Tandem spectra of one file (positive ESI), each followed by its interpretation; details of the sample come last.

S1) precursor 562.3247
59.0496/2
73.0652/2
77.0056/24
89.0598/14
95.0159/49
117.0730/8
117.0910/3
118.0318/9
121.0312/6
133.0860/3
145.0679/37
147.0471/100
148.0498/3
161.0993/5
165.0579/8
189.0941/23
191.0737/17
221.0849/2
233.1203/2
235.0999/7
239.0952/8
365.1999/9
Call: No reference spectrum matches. Tentative formulas, best first: C24H52NO11S+, score 0.10. Small ions: 89.0598 C4H9O2+. Eluted at 7.3 min.

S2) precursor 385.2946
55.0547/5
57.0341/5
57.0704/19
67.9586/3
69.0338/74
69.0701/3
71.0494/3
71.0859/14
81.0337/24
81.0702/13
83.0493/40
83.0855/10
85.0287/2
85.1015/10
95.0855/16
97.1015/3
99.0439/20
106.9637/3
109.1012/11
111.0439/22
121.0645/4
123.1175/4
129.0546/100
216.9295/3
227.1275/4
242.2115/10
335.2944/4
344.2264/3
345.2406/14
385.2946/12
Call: [M+H-H2O]+ of C22H42O6; a weak lead is Span 40, CCCCCCCCCCCCCCCC(=O)OCC(O)C1OCC(O)C1O or something close to it. Class: Fatty Acyls. Confidence 0.63. Eluted at 7.3 min.
Fragment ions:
- m/z 55.0547 C4H7+
- m/z 57.0341 C3H5O+
- m/z 57.0704 C4H9+
- m/z 69.0338 C4H5O+
- m/z 71.0859 C5H11+
- m/z 81.0337 C5H5O+
- m/z 81.0702 C6H9+
- m/z 83.0493 C5H7O+
- m/z 83.0855 C6H11+
- m/z 85.1015 C6H13+
- m/z 95.0855 C7H11+
- m/z 99.0439 C5H7O2+
- m/z 109.1012 C8H13+
- m/z 111.0439 C6H7O2+
- m/z 121.0645 C8H9O+
- m/z 129.0546 C6H9O3+
- m/z 385.2946 precursor
Chance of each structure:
- Span 40, CCCCCCCCCCCCCCCC(=O)OCC(O)C1OCC(O)C1O as [M+H-H2O]+, p=63%
- CCCCCCCCCCCCCCCC(=O)OC1COC2C(O)COC12 as [M+H]+, p=18%
- something else, p=19%

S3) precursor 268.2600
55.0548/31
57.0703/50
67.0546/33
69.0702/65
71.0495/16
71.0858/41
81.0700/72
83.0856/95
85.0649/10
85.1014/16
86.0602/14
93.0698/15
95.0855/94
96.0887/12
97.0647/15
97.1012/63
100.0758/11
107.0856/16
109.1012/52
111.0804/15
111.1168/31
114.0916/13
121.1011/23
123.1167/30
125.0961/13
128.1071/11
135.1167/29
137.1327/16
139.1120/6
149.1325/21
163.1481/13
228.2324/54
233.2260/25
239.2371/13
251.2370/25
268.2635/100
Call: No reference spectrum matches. No formula scored well. Small ions: 67.0546 C5H7+, 57.0703 C4H9+, 55.0548 C4H7+. Eluted at 7.3 min.

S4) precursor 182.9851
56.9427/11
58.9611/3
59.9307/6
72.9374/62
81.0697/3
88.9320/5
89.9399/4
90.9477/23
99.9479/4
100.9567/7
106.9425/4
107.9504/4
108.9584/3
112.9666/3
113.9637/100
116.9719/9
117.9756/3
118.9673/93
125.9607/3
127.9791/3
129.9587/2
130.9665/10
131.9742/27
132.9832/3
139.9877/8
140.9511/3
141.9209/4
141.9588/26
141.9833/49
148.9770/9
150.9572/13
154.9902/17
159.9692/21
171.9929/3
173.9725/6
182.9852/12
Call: Likely inorganic or metal-containing ion. Confidence 0.80. Eluted at 7.3 min.

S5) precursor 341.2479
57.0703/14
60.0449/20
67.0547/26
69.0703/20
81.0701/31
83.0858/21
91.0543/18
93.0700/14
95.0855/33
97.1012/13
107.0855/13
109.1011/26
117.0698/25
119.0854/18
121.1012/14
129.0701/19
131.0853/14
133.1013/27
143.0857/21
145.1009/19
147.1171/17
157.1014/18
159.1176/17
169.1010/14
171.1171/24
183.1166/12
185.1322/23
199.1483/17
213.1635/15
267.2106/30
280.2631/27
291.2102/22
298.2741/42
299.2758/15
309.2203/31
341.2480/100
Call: Ion formula probably C23H33O2+. Confidence 0.81. Eluted at 7.4 min.
Fragment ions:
- m/z 57.0703 C4H9+
- m/z 67.0547 C5H7+
- m/z 69.0703 C5H9+
- m/z 81.0701 C6H9+
- m/z 83.0858 C6H11+
- m/z 91.0543 C7H7+
- m/z 93.0700 C7H9+
- m/z 95.0855 C7H11+
- m/z 97.1012 C7H13+
- m/z 107.0855 C8H11+
- m/z 109.1011 C8H13+
- m/z 117.0698 C9H9+
- m/z 119.0854 C9H11+
- m/z 121.1012 C9H13+
- m/z 129.0701 C10H9+
- m/z 131.0853 C10H11+
- m/z 133.1013 C10H13+
- m/z 143.0857 C11H11+
- m/z 145.1009 C11H13+
- m/z 147.1171 C11H15+
- m/z 157.1014 C12H13+
- m/z 159.1176 C12H15+
- m/z 169.1010 C13H13+
- m/z 171.1171 C13H15+
- m/z 183.1166 C14H15+
- m/z 185.1322 C14H17+
- m/z 199.1483 C15H19+
- m/z 213.1635 C16H21+
- m/z 267.2106 C20H27+
- m/z 291.2102 C22H27+
- m/z 309.2203 C22H29O+
- m/z 341.2480 precursor

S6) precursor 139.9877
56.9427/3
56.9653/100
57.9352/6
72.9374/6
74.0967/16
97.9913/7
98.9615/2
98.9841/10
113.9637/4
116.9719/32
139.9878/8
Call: Likely inorganic or metal-containing ion. Confidence 0.80. Eluted at 7.4 min.

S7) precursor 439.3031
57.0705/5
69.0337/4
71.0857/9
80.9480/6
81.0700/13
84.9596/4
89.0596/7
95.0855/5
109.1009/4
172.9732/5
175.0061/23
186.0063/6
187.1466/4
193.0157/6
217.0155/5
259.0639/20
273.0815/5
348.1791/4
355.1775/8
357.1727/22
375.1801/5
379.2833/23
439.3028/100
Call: Composition C23H44NaO6+; not identified further. This scan alone may not settle the call. Eluted at 7.4 min.

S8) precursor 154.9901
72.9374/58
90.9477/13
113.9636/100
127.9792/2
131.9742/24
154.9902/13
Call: Likely inorganic or metal-containing ion. Confidence 0.80. Eluted at 7.4 min.

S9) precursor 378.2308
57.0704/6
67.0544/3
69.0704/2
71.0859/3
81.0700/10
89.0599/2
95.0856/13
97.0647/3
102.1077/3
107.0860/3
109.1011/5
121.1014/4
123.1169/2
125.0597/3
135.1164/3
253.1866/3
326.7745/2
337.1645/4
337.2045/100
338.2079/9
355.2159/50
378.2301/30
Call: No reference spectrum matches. No formula scored well. Small ions: 95.0856 C7H11+, 81.0700 C6H9+, 57.0704 C4H9+. Eluted at 7.4 min.

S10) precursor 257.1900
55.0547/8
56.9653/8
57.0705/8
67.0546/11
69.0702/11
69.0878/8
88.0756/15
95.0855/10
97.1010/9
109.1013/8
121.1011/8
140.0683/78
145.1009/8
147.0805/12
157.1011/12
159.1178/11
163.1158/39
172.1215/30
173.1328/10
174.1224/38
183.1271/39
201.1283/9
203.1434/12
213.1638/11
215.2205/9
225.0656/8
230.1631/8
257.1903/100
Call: Composition C18H25O+; not identified further. This scan alone may not settle the call. Eluted at 7.4 min.

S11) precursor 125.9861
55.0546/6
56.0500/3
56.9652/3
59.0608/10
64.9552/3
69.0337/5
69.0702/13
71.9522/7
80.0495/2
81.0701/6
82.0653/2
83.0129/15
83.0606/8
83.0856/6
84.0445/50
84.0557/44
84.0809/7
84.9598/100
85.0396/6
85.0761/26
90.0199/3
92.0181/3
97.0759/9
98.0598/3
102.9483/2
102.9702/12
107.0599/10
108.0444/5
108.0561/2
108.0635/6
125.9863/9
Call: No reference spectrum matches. No formula scored well. Eluted at 7.4 min.

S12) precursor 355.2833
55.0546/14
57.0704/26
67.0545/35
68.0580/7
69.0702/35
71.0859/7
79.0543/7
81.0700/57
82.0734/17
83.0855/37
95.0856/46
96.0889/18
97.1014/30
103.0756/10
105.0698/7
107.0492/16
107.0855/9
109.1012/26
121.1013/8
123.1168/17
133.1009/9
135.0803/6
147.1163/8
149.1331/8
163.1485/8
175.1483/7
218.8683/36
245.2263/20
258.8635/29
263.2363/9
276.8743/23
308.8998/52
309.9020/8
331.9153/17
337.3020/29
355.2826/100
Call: Ion formula probably C21H39O4+. Confidence 0.72. Eluted at 7.5 min.
Fragment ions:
- m/z 55.0546 C4H7+
- m/z 57.0704 C4H9+
- m/z 67.0545 C5H7+
- m/z 69.0702 C5H9+
- m/z 71.0859 C5H11+
- m/z 79.0543 C6H7+
- m/z 81.0700 C6H9+
- m/z 83.0855 C6H11+
- m/z 95.0856 C7H11+
- m/z 97.1014 C7H13+
- m/z 103.0756 C5H11O2+
- m/z 105.0698 C8H9+
- m/z 107.0492 C7H7O+
- m/z 107.0855 C8H11+
- m/z 109.1012 C8H13+
- m/z 121.1013 C9H13+
- m/z 123.1168 C9H15+
- m/z 133.1009 C10H13+
- m/z 135.0803 C9H11O+
- m/z 147.1163 C11H15+
- m/z 149.1331 C11H17+
- m/z 163.1485 C12H19+
- m/z 175.1483 C13H19+
- m/z 245.2263 C18H29+
- m/z 263.2363 C18H31O+
- m/z 355.2826 precursor

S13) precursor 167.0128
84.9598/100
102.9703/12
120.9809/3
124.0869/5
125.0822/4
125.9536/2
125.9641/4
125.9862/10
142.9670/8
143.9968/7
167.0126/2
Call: Likely inorganic or metal-containing ion. Confidence 0.80. Eluted at 7.5 min.

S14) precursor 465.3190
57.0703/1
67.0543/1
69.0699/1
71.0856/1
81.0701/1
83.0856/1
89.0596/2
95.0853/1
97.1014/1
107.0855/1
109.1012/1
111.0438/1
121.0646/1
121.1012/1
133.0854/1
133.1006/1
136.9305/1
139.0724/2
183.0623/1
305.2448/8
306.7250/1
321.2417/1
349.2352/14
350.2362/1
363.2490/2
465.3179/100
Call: C25H46NaO6+; most likely C25H46O6 as [M+Na]+. No structure assigned. Confidence 0.71. Eluted at 7.5 min.
Fragment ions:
- m/z 57.0703 C4H9+
- m/z 67.0543 C5H7+
- m/z 69.0699 C5H9+
- m/z 71.0856 C5H11+
- m/z 81.0701 C6H9+
- m/z 83.0856 C6H11+
- m/z 95.0853 C7H11+
- m/z 97.1014 C7H13+
- m/z 107.0855 C8H11+
- m/z 109.1012 C8H13+
- m/z 111.0438 C6H7O2+
- m/z 121.0646 C8H9O+
- m/z 121.1012 C9H13+
- m/z 139.0724 C6H12NaO2+
- m/z 183.0623 C7H12NaO4+
- m/z 305.2448 C18H34NaO2+
- m/z 321.2417 C20H33O3+
- m/z 349.2352 C19H34NaO4+
- m/z 465.3179 precursor

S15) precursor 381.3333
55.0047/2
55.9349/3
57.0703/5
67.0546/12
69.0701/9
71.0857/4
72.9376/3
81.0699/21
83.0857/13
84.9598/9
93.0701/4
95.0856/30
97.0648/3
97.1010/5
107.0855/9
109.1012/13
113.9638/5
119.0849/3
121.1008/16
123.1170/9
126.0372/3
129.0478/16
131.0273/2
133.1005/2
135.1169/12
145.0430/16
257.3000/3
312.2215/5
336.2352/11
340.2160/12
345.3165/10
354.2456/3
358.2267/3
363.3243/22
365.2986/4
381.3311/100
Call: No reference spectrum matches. Tentative formulas, best first: C22H46NaO3+, score 0.14. Small ions: 135.1169 C10H15+, 123.1170 C9H15+, 121.1008 C9H13+, 119.0849 C9H11+, 109.1012 C8H13+, 107.0855 C8H11+, 97.1010 C7H13+, 97.0648 C6H9O+, 95.0856 C7H11+, 93.0701 C7H9+, 83.0857 C6H11+, 81.0699 C6H9+, 71.0857 C5H11+, 69.0701 C5H9+, 67.0546 C5H7+, 57.0703 C4H9+. Eluted at 7.5 min.

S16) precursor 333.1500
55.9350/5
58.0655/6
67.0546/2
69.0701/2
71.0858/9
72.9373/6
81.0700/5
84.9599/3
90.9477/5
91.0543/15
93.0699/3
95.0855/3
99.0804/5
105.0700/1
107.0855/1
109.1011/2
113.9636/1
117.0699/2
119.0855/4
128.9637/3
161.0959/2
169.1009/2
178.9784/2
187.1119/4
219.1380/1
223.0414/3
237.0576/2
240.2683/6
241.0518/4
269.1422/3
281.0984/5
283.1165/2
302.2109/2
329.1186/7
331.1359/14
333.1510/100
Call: Reads as iron adduct ion (FeC16H27N3O+). Confidence 0.58. Eluted at 7.5 min.

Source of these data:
Sample origin: Mus musculus
Instrument: Q Exactive
Method: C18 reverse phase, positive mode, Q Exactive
Extract: methanol-water (4:1)
Treatment: control (no sleep deprivation)
Health: healthy
Strain: C57BL/6N
Material: serum
Dataset: ONR Primary - plasma
Repository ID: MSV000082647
